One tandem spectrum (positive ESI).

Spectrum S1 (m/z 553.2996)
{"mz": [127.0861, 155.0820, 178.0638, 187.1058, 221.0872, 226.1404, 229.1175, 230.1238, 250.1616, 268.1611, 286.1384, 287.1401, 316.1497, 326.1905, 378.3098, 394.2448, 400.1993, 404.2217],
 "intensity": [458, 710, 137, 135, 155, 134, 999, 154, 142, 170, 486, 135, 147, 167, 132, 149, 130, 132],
 "assignment": ["C6H11N2O+", "C7H11N2O2+", "", "", "", "C7H20N3O5+", "C10H17N2O4+", "", "", "", "", "", "C13H22N3O6+", "C24H24N+", "", "C21H34N2O5+•", "C22H28N2O5+•", "C26H30NO3+"]}
Best ion formula, uncertain: C30H41N4O6+. The call may need more than this one scan. Retention time: 176 s.
Structure candidates for C15H20N2O3 [2M+H]+, most likely first: Cyclo(Tyr-Leu), CC(C)CC1NC(=O)C(Cc2ccc(O)cc2)NC1=O, p=30%; CCC(C)C1NC(=O)C(Cc2ccc(O)cc2)NC1=O, p=7%; not listed, p=63%

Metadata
Study organism: Homo sapiens
Acquired on: maXis
Food sample: FF13
Material: fermented food
Study: CF Sputum vs. Food
MassIVE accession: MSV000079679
